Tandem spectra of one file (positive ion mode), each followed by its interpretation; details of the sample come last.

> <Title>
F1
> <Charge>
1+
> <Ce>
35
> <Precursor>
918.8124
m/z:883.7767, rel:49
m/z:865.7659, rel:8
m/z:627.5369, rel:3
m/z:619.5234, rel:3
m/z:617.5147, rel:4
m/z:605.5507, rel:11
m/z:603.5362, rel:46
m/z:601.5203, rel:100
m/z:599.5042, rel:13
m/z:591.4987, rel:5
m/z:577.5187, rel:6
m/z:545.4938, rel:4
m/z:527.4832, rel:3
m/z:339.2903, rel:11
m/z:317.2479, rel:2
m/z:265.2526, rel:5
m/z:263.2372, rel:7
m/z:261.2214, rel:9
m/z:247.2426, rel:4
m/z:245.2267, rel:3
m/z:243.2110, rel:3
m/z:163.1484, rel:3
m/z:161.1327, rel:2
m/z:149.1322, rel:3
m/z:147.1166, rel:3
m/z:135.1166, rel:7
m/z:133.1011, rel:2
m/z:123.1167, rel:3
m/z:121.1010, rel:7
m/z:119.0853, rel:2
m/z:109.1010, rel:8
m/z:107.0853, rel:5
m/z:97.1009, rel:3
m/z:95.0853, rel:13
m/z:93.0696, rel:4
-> Ion C57H108NO7+, likely [M+NH4]+ of C57H104O7; structure open. Estimated probability 0.95. Eluted at 655 s.
Annotated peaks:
  883.7767 = C57H103O6+ loss of H2O + NH3
  865.7659 = C57H101O5+ loss of 2 H2O + NH3
  617.5147 = C39H69O5+
  605.5507 = C39H73O4+
  603.5362 = C39H71O4+
  601.5203 = C39H69O4+
  591.4987 = C37H67O5+
  577.5187 = C37H69O4+
  339.2903 = C21H39O3+
  265.2526 = C18H33O+
  263.2372 = C18H31O+
  261.2214 = C18H29O+
  135.1166 = C10H15+
  121.1010 = C9H13+
  109.1010 = C8H13+
  107.0853 = C8H11+
  95.0853 = C7H11+
  93.0696 = C7H9+

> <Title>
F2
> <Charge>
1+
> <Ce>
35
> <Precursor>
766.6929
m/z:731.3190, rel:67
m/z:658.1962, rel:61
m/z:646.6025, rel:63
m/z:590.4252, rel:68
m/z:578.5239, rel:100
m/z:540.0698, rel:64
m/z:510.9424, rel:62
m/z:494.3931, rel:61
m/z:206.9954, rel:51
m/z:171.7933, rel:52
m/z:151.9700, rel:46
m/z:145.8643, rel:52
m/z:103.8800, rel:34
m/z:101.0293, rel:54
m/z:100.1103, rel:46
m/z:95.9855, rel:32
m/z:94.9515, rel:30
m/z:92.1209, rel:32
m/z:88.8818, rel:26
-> Tentative composition C47H92NO6+. This scan alone may not settle the call. Some main peaks are unassigned, so the spectrum may be mixed. Eluted at 655 s.

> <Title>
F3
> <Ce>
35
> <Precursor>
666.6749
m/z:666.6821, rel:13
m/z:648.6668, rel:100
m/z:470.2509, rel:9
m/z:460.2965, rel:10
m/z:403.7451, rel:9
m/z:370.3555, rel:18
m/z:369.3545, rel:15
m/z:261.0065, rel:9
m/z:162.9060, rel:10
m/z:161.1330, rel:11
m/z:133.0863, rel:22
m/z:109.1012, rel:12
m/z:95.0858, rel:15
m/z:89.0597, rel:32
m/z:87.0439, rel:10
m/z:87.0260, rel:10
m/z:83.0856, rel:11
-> Ion C43H88NO3+, likely [M+H]+ of C43H87NO3; structure open. Class: Sphingolipids. Estimated probability 0.88. The spectrum may be mixed. Eluted at 656 s.
Annotated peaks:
  666.6821 = C43H88NO3+ (precursor)
  648.6668 = C43H86NO2+ loss of H2O
  161.1330 = C12H17+
  109.1012 = C8H13+
  95.0858 = C7H11+
  87.0439 = C4H7O2+
  83.0856 = C6H11+

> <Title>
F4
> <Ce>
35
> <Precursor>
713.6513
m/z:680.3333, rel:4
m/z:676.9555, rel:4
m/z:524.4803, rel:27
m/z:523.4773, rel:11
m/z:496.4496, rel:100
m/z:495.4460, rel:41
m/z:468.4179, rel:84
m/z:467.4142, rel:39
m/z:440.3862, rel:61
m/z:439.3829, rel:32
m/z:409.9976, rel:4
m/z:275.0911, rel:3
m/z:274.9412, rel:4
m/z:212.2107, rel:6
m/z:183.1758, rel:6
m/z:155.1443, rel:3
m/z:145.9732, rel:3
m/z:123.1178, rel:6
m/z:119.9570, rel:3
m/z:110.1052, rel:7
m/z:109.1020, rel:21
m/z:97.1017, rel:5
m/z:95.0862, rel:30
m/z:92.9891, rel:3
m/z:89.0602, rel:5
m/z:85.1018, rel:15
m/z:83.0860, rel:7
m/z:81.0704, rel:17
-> Tentative composition C43H86NO6+. Eluted at 656 s.

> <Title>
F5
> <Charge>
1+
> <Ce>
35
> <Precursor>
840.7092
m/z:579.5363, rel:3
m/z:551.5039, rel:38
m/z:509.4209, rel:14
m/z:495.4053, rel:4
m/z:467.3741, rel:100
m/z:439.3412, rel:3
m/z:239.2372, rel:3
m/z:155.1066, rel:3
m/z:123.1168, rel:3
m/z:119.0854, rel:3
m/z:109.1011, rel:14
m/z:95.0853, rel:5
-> Tentative composition C53H94NO6+. Eluted at 656 s.
Annotated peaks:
  551.5039 = C35H67O4+
  509.4209 = C31H57O5+
  495.4053 = C30H55O5+
  467.3741 = C28H51O5+
  109.1011 = C8H13+
  95.0853 = C7H11+

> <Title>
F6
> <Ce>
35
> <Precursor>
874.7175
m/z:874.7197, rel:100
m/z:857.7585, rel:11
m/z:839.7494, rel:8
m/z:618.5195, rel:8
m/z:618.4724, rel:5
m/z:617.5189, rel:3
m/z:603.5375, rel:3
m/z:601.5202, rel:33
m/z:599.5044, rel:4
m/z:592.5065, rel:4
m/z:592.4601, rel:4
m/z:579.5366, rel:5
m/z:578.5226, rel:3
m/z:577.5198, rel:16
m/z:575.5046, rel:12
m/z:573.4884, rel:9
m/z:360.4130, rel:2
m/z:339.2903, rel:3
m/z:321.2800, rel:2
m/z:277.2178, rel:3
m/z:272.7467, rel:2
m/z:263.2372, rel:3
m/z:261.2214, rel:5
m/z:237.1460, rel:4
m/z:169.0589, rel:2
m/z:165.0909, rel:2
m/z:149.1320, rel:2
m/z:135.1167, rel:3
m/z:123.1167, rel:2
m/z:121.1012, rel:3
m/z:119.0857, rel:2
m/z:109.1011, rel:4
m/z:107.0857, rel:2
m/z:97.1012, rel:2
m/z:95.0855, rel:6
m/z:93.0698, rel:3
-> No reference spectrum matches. No formula scored well. Low-mass fragments fit 135.1167 C10H15+, 123.1167 C9H15+, 121.1012 C9H13+, 119.0857 C9H11+, 109.1011 C8H13+, 107.0857 C8H11+, 97.1012 C7H13+, 95.0855 C7H11+, 93.0698 C7H9+. The spectrum may be mixed. Eluted at 657 s.

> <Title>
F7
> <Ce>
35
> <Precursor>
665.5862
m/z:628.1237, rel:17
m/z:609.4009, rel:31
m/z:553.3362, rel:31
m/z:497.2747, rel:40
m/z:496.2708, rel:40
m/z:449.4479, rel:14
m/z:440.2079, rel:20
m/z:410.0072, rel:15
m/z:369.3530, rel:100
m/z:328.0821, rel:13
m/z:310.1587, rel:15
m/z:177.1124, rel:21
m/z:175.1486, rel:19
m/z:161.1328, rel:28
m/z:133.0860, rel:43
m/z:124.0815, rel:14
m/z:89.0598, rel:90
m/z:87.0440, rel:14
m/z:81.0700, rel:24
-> Tentative composition C45H77O3+. This scan alone may not settle the call. Estimated probability 0.72. Eluted at 657 s.
Annotated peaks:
  369.3530 = C27H45+
  175.1486 = C13H19+
  161.1328 = C12H17+
  87.0440 = C4H7O2+
  81.0700 = C6H9+

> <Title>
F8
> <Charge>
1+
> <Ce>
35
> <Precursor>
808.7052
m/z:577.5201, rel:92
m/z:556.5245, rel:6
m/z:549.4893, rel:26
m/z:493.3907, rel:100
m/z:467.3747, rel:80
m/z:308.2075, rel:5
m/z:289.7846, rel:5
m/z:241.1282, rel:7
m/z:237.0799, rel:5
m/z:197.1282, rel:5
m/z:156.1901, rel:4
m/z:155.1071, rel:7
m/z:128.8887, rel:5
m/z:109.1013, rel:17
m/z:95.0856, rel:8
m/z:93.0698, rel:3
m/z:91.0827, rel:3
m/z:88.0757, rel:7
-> Tentative composition C49H94NO7+. Eluted at 658 s.
Annotated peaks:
  577.5201 = C37H69O4+
  549.4893 = C35H65O4+
  493.3907 = C30H53O5+
  467.3747 = C28H51O5+
  308.2075 = C14H30NO6+
  241.1282 = C9H21O7+
  155.1071 = C9H15O2+
  109.1013 = C8H13+
  95.0856 = C7H11+

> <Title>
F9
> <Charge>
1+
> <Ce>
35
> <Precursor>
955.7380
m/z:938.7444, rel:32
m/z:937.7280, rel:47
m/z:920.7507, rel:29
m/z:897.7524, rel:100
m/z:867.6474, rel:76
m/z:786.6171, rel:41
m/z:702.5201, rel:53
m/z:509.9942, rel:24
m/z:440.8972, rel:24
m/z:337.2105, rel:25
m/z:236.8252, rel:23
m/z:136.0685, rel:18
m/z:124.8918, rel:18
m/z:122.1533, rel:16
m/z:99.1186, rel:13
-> Tentative composition C57H104KO8+. Eluted at 658 s.
Annotated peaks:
  937.7280 = C57H102KO7+ loss of H2O
  897.7524 = C57H101O7+ loss of H3KO
  867.6474 = C52H92KO7+ loss of C5H12O
  786.6171 = C47H87KO6+•
  702.5201 = C41H75KO6+•

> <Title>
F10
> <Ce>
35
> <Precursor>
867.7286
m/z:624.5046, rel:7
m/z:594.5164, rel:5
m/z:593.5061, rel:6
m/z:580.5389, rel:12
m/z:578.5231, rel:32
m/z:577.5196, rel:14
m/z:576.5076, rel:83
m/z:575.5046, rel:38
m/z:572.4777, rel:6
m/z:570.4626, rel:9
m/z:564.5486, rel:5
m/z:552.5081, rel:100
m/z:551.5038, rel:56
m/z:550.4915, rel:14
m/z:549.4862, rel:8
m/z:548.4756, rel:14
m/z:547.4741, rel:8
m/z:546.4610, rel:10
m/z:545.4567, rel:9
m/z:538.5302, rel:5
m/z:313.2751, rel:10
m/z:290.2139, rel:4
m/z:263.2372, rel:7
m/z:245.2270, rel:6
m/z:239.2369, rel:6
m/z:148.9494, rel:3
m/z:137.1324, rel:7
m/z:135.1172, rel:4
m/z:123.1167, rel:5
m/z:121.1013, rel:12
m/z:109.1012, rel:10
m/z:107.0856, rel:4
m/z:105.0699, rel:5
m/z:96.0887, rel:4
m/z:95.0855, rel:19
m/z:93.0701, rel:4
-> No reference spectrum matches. No formula scored well. Low-mass fragments fit 137.1324 C10H17+, 123.1167 C9H15+, 121.1013 C9H13+, 109.1012 C8H13+, 95.0855 C7H11+. The spectrum may be mixed. Eluted at 658 s.

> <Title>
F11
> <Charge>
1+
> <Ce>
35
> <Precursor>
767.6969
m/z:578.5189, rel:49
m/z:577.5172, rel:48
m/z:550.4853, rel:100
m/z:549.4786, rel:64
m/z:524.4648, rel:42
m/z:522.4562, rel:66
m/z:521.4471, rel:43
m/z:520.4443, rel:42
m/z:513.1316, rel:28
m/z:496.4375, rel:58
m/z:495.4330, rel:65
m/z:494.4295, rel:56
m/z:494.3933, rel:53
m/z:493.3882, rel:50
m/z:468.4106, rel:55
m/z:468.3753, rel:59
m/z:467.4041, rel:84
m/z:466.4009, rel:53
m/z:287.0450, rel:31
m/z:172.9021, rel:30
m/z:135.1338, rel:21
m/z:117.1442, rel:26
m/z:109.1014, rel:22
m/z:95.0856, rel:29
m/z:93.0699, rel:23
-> Tentative composition C47H92NO6+. What was isolated is the M+1 isotope of that ion. Eluted at 658 s.

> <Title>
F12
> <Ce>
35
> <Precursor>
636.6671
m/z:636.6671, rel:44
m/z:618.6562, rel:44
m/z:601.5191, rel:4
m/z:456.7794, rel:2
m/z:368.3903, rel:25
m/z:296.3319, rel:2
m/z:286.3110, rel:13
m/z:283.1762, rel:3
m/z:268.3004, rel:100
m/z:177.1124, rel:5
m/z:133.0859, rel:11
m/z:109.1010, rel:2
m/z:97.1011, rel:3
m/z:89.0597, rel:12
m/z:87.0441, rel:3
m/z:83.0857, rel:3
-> [M+H]+ of C42H85NO2; a weak lead is N-[(2S,3R)-3-hydroxyoctadecan-2-yl]tetracosanamide, CCCCCCCCCCCCCCCCCCCCCCCC(=O)NC(C)C(O)CCCCCCCCCCCCCCC or something close to it. Estimated probability 0.51. Eluted at 659 s.
Annotated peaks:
  636.6671 = C42H86NO2+ (precursor)
  618.6562 = C42H84NO+ loss of H2O
  368.3903 = C24H50NO+
  286.3110 = C18H40NO+
  268.3004 = C18H38N+
Possible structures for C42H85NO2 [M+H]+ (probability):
  N-[(2S,3R)-3-hydroxyoctadecan-2-yl]tetracosanamide, CCCCCCCCCCCCCCCCCCCCCCCC(=O)NC(C)C(O)CCCCCCCCCCCCCCC: 51%
  N-(1-hydroxyoctadecan-2-yl)tetracosanamide, CCCCCCCCCCCCCCCCCCCCCCCC(=O)NC(CO)CCCCCCCCCCCCCCCC: 5%
  something else: 44%

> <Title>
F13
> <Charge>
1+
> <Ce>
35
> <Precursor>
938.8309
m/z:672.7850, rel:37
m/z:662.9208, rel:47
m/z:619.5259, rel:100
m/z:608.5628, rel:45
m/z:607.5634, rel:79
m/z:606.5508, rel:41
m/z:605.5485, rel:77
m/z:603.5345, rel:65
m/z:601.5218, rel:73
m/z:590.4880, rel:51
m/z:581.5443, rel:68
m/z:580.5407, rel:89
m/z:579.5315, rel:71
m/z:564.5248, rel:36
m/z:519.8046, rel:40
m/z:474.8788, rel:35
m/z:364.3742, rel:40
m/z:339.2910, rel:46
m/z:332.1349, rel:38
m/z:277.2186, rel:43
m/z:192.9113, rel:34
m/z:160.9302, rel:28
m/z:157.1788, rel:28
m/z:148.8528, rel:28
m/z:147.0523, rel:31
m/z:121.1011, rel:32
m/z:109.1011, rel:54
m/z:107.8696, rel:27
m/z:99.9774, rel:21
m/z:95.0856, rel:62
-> Tentative composition C57H110NO8+. What was isolated is the M+2 isotope of that ion. Eluted at 659 s.

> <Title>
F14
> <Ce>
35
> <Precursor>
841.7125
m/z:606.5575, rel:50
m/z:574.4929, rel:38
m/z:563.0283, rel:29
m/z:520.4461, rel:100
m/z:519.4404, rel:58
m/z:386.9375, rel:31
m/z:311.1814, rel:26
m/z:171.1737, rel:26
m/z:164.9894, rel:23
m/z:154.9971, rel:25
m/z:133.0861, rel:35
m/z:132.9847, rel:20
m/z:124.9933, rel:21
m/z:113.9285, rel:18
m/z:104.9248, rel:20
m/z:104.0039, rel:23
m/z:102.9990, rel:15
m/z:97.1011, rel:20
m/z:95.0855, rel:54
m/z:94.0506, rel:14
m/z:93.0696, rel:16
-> Tentative composition C53H94NO6+. What was isolated is the M+1 isotope of that ion. Eluted at 659 s.

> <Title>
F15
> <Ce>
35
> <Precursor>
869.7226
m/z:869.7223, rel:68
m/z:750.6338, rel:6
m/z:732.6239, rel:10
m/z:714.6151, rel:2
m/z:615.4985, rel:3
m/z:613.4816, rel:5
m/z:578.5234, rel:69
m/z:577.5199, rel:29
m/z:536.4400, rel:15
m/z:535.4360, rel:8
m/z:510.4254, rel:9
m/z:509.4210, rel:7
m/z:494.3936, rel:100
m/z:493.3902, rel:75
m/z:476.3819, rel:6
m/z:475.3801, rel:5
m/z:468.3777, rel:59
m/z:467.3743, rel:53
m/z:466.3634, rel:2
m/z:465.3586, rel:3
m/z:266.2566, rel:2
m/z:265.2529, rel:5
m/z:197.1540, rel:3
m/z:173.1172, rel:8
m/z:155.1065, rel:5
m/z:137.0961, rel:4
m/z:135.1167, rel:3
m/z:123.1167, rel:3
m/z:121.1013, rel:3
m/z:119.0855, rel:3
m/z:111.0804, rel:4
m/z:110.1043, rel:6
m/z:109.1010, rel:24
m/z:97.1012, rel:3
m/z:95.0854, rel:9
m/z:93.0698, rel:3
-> Tentative composition C53H98NaO7+. The spectrum may be mixed. Eluted at 660 s.
Annotated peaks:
  869.7223 = C53H98NaO7+ (precursor)
  613.4816 = C37H66NaO5+
  577.5199 = C37H69O4+
  535.4360 = C33H59O5+
  509.4210 = C31H57O5+
  493.3902 = C30H53O5+
  475.3801 = C30H51O4+
  467.3743 = C28H51O5+
  265.2529 = C18H33O+
  173.1172 = C9H17O3+
  155.1065 = C9H15O2+
  109.1010 = C8H13+
  95.0854 = C7H11+

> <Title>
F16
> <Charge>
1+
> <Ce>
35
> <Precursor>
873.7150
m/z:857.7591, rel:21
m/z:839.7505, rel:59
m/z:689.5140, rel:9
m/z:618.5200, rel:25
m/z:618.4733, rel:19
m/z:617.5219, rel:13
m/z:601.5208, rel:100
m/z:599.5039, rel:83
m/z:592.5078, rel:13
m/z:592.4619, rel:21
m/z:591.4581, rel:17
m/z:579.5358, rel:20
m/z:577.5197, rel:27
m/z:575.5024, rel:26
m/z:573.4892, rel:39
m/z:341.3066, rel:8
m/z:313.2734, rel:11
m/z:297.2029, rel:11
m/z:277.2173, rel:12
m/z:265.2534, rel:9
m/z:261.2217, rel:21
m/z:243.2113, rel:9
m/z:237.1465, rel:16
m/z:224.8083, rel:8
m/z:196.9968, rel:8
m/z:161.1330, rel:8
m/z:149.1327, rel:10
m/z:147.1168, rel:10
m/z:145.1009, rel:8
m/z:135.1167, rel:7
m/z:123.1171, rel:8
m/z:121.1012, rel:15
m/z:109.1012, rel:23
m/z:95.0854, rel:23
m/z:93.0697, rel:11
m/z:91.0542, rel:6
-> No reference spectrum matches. No formula scored well. Low-mass fragments fit 161.1330 C12H17+, 149.1327 C11H17+, 147.1168 C11H15+, 145.1009 C11H13+, 135.1167 C10H15+, 123.1171 C9H15+, 121.1012 C9H13+, 109.1012 C8H13+, 95.0854 C7H11+, 93.0697 C7H9+, 91.0542 C7H7+. Eluted at 660 s.

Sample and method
Source: Homo sapiens
Mass spectrometer: Obitrap ID-X Tribrid
Clinical group: deceased body donor
Material: tibial bone
Method: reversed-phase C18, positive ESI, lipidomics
Decomposition stage: Fresh
Time: 2-10 days (fresh, pre-placement)
Project: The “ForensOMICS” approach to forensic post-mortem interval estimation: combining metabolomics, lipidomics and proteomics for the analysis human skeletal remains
